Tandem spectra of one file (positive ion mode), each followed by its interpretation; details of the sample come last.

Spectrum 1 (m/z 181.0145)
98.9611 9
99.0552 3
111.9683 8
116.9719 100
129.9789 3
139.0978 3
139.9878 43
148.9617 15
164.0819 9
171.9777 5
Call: Likely inorganic or metal-containing ion. (p = 0.80). Retention 11.9 min.

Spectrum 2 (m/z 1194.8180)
83.0494 4 C5H7O+
107.0491 19 C7H7O+
142.9578 3
149.0599 8 C9H9O2+
159.0804 2
163.1118 38 C11H15O+
205.1225 14 C13H17O2+
219.1745 100 C15H23O+
273.7173 2
305.2257 2
415.1733 5 C23H27O7+
417.7968 2
563.2283 52
619.2917 24
675.3556 26
729.2891 13 C41H45O12+
731.4156 16 C44H59O9+
785.3573 2
787.4704 4
930.6070 2
Call: Best ion formula, uncertain: C73H112NO12+. (p = 0.69). Retention 12.1 min.

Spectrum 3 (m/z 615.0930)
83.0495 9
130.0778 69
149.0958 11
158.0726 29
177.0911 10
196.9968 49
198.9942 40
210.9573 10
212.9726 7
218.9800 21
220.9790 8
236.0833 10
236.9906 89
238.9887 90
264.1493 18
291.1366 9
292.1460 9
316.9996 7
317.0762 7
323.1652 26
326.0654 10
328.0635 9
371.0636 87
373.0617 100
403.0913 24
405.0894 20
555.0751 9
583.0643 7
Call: Fragments with one fitting formula: 149.0958 C10H13O+, 83.0495 C5H7O+. No confident formula. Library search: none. Retention 11.5 min.

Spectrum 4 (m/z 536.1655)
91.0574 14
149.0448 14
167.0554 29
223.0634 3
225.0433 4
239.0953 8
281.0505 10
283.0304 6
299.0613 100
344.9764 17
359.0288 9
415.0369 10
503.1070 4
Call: Likely siloxane background ion. (p = 0.95). Retention 12.0 min.

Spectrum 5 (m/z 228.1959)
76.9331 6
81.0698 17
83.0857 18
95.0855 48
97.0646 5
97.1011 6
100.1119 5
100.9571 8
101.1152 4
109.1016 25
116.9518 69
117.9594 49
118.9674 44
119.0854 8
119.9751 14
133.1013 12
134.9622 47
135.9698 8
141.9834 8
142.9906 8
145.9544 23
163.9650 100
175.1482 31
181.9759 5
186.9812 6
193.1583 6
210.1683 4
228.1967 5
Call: Best ion formula, uncertain: C13H26NO2+. Some main peaks are unassigned, so the spectrum may be mixed. Retention 11.4 min.

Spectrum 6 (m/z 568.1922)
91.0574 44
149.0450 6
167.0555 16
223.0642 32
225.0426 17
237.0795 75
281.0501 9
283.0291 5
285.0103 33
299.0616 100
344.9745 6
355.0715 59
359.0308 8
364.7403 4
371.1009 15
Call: Likely siloxane background ion. (p = 0.95). Retention 11.8 min.

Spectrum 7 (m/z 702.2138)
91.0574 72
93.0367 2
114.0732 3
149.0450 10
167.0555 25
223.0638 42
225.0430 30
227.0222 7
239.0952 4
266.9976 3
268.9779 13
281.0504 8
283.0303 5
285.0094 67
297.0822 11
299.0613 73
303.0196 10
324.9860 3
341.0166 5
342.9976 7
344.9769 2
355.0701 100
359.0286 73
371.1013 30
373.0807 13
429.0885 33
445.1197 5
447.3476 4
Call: Likely siloxane background ion. (p = 0.95). Retention 12.0 min.

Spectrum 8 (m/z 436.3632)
77.0600 10 C3H9O2+
87.0441 100 C4H7O2+
89.0597 18
103.0754 17 C5H11O2+
131.0703 3
133.0860 8
163.0966 71 C7H15O4+
Call: Best ion formula, uncertain: C23H50NO6+. (p = 0.54). Retention 11.4 min.

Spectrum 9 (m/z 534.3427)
81.0699 9 C6H9+
95.0855 15 C7H11+
109.1011 9 C8H13+
123.1168 4 C9H15+
133.1013 4
147.1170 2
149.0236 13 C8H5O3+
193.0496 100 C10H9O4+
245.2263 9 C18H29+
255.0860 5 C12H15O6+
263.2359 9 C18H31O+
307.2626 41 C20H35O2+
499.3045 4
Call: C30H48NO7+; most likely C30H44O7 as [M+NH4]+. No structure assigned. (p = 0.88). Retention 11.6 min.

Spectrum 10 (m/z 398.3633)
85.0648 4
85.1013 3
111.0445 2
270.3154 15 C18H40N+
352.3578 97 C23H46NO+ (loss of CH2O2)
380.3527 100 C24H46NO2+ (loss of H2O)
398.3601 2 precursor
Call: Likely 6-(octadecylamino)-6-oxohexanoic acid, CCCCCCCCCCCCCCCCCCNC(=O)CCCCC(=O)O or a close isomer (C24H47NO3, [M+H]+). Class: Fatty Acyls. (p = 0.82). Retention 11.7 min.
Structure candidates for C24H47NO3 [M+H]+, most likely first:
6-(octadecylamino)-6-oxohexanoic acid, CCCCCCCCCCCCCCCCCCNC(=O)CCCCC(=O)O: 82%
other: 18%

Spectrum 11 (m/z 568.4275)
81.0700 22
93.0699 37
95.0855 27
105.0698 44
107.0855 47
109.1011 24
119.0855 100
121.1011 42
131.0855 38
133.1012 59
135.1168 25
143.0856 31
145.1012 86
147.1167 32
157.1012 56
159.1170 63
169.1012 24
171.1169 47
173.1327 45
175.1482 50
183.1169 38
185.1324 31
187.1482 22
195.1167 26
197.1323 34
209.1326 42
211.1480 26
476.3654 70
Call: Fragments with one fitting formula: 173.1327 C13H17+, 171.1169 C13H15+, 169.1012 C13H13+, 157.1012 C12H13+, 147.1167 C11H15+, 143.0856 C11H11+, 135.1168 C10H15+, 131.0855 C10H11+, 119.0855 C9H11+, 109.1011 C8H13+, 107.0855 C8H11+, 105.0698 C8H9+, 95.0855 C7H11+, 93.0699 C7H9+, 81.0700 C6H9+. Candidate ion formulas, none certain: C36H59NO2P+ (100% of fragment height). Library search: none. Retention 11.9 min.

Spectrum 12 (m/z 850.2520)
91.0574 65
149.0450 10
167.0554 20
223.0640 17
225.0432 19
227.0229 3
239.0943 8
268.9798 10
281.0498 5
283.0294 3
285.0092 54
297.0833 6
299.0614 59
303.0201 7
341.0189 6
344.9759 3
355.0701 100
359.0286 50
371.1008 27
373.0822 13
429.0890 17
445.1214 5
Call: Likely siloxane background ion. (p = 0.95). Retention 11.6 min.

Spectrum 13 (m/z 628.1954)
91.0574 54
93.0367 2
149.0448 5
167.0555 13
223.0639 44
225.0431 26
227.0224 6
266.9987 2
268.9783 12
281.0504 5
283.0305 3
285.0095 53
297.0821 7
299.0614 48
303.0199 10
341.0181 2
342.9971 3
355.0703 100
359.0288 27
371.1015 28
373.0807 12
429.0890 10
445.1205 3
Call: Likely siloxane background ion. (p = 0.95). Retention 11.5 min.

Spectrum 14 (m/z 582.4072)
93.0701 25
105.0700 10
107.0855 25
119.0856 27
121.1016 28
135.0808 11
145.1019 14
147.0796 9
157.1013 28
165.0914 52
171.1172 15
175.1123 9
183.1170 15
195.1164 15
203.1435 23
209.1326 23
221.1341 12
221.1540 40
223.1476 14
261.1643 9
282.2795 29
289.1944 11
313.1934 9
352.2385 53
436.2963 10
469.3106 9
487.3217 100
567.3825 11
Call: Fragments with one fitting formula: 171.1172 C13H15+, 165.0914 C10H13O2+, 157.1013 C12H13+, 135.0808 C9H11O+, 119.0856 C9H11+, 107.0855 C8H11+, 105.0700 C8H9+, 93.0701 C7H9+. No confident formula. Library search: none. Retention 11.5 min.

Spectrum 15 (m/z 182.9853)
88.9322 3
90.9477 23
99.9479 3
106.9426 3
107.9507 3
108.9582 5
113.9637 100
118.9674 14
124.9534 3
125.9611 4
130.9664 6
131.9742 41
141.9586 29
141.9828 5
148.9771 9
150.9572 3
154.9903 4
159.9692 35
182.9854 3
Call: Reads as iron adduct ion (FeC5H7N2O2+). (p = 0.91). Retention 11.6 min.

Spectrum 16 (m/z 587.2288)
265.1215 4 C18H17O2+
276.9047 1
300.0365 1
316.8999 5
370.0580 1
375.7596 1
440.2025 1 C32H26NO+
455.2220 9
456.2331 1 C33H30NO+
468.1966 1
481.2033 4 C32H25N4O+
482.2086 5 C29H28N3O4+
483.2190 12 C32H27N4O+
484.2247 4
487.2103 2
496.1874 3 C29H26N3O5+ (loss of C6H5N)
499.2137 3 C32H27N4O2+ (loss of C3H4O3)
500.2219 2 C34H30NO3+ (loss of CHN3O2)
511.2133 19 C33H27N4O2+ (loss of C2H4O3)
513.1903 1 C32H25N4O3+ (loss of C3H6O2)
527.2070 9 C33H27N4O3+ (loss of C2H4O2)
543.2369 9 C34H31N4O3+ (loss of CO2)
587.2288 100 precursor
Call: C35H31N4O5+; most likely C35H30N4O5 as [M+H]+. No structure assigned. Class: Tetrapyrroles and derivatives. (p = 0.74). Retention 11.4 min.
Structure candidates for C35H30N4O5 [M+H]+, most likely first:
C=CC1=C(C)c2cc3[nH]c(c(C=CC(=O)O)c3C)c3c4nc(cc5[nH]c(cc1n2)c(C)c5C=C)C(C)=C4C(=O)C3C(=O)OC: 30%
other: 70%

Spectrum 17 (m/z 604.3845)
87.0441 30 C4H7O2+
121.0648 17 C8H9O+
163.0752 12 C10H11O2+
177.1274 100 C12H17O+
207.1018 47 C12H15O3+
219.1374 4
263.1639 52 C16H23O3+
475.2368 2
Call: [M+NH4]+ of C34H50O8, probably Cc1cc(CCC(=O)OCCOCCOCCOC(=O)CCc2cc(C)c(O)c(C(C)(C)C)c2)cc(C(C)(C)C)c1O. Class: Benzene and substituted derivatives. (p = 0.85). Retention 12.0 min.
Structure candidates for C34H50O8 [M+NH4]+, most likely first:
Cc1cc(CCC(=O)OCCOCCOCCOC(=O)CCc2cc(C)c(O)c(C(C)(C)C)c2)cc(C(C)(C)C)c1O: 85%
other: 15%

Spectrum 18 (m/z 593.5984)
309.3260 30 C20H41N2+
310.3101 100 C20H40NO+
327.3368 20 C20H43N2O+
593.5985 8 precursor
Call: Likely CCCCCCCCCCCCCCCCCC(=O)NCCNC(=O)CCCCCCCCCCCCCCCCC or a close isomer (C38H76N2O2, [M+H]+). Class: Fatty Acyls. (p = 0.75). Retention 11.7 min.
Structure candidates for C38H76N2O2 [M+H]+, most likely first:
CCCCCCCCCCCCCCCCCC(=O)NCCNC(=O)CCCCCCCCCCCCCCCCC: 75%
other: 25%

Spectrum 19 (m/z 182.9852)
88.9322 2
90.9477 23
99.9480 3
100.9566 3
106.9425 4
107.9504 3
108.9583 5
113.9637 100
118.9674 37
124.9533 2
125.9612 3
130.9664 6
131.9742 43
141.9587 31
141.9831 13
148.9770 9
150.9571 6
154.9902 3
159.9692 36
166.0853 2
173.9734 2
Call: Reads as iron adduct ion (FeC5H7N2O2+). (p = 0.91). Retention 12.1 min.

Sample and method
Source given for the study: environmental samples
Acquired on: Q Exactive
Sample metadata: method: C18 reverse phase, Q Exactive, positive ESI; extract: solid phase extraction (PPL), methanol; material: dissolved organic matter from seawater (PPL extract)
Study: Lab ETNP 2017 and 2018
